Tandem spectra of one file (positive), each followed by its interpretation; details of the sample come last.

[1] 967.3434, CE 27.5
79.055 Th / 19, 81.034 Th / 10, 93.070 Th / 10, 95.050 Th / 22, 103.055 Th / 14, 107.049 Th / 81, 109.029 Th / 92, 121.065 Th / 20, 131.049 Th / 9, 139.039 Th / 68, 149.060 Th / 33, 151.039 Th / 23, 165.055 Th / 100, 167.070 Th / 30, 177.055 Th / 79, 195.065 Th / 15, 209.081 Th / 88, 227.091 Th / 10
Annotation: Small ions: 151.039 C8H7O3+, 139.039 C7H7O3+, 121.065 C8H9O+, 109.029 C6H5O2+, 107.049 C7H7O+, 103.055 C8H7+, 95.050 C6H7O+, 93.070 C7H9+, 81.034 C5H5O+, 79.055 C6H7+. No formula scored well. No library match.

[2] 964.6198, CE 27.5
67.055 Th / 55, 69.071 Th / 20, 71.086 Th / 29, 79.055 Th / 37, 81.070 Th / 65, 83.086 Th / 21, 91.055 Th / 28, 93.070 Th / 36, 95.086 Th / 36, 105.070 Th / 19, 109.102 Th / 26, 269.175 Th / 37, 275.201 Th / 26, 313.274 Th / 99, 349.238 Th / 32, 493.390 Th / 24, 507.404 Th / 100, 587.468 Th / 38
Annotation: Small ions: 109.102 C8H13+, 105.070 C8H9+, 95.086 C7H11+, 93.070 C7H9+, 91.055 C7H7+, 83.086 C6H11+, 81.070 C6H9+. No formula scored well. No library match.

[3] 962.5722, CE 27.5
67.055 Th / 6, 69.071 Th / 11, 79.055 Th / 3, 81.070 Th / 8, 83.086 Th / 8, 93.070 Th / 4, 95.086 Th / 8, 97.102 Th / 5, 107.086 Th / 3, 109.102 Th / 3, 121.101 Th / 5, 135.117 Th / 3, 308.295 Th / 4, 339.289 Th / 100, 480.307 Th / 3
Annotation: Small ions: 97.102 C7H13+, 95.086 C7H11+, 83.086 C6H11+, 81.070 C6H9+. No formula scored well. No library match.

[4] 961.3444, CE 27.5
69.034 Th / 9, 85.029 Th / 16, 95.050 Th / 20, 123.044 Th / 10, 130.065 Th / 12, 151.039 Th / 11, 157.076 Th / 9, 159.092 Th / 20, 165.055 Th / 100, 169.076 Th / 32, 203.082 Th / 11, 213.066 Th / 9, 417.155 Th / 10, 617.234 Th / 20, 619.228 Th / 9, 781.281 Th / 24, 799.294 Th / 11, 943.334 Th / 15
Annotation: Neutral losses: C6H10O5 to 799.294. Small ions: 159.092 C10H11N2+, 157.076 C10H9N2+, 130.065 C9H8N+, 123.044 C7H7O2+, 95.050 C6H7O+, 85.029 C4H5O2+. No formula scored well. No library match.

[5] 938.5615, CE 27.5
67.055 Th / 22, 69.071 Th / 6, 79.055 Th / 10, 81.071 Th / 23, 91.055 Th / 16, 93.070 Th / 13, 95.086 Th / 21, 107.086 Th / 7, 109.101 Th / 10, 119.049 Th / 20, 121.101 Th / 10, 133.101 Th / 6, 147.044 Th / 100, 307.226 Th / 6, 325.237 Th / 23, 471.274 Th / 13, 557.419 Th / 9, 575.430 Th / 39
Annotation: Small ions: 133.101 C10H13+, 121.101 C9H13+, 109.101 C8H13+, 107.086 C8H11+, 95.086 C7H11+, 93.070 C7H9+, 91.055 C7H7+, 81.071 C6H9+, 79.055 C6H7+. No formula scored well. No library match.

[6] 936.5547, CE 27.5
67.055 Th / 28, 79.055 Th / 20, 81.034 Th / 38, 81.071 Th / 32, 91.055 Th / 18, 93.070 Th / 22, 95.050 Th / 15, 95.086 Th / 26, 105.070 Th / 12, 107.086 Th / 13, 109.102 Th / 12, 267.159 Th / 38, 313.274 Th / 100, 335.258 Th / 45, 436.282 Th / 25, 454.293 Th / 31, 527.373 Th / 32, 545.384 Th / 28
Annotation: Small ions: 109.102 C8H13+, 107.086 C8H11+, 105.070 C8H9+, 95.086 C7H11+, 95.050 C6H7O+, 93.070 C7H9+, 91.055 C7H7+, 81.071 C6H9+, 81.034 C5H5O+, 79.055 C6H7+. No formula scored well. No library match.

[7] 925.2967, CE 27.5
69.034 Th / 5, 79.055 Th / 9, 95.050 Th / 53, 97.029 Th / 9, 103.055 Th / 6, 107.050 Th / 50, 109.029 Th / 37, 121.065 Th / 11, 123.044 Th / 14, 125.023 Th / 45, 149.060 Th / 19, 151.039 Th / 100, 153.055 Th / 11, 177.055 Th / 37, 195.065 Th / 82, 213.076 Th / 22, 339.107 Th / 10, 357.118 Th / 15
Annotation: Small ions: 153.055 C8H9O3+, 151.039 C8H7O3+, 125.023 C6H5O3+, 123.044 C7H7O2+, 121.065 C8H9O+, 109.029 C6H5O2+, 107.050 C7H7O+, 103.055 C8H7+, 97.029 C5H5O2+, 95.050 C6H7O+, 79.055 C6H7+. No formula scored well. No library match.

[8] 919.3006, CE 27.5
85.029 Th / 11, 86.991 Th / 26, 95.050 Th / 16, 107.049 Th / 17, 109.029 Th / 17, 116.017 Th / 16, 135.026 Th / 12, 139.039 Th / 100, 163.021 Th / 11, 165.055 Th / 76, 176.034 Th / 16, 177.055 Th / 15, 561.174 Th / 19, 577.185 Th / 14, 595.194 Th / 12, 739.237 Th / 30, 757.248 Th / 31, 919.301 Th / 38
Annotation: Neutral losses: C6H10O5 to 757.248. Small ions: 139.039 C7H7O3+, 109.029 C6H5O2+, 107.049 C7H7O+, 95.050 C6H7O+, 85.029 C4H5O2+. No formula scored well. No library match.

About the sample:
Species named by the depositors: Lonicera japonica
Acquired on: Q Exactive
Data set: Reference metabolome of Lonicera japonica, several tissues, redundant spectra removed
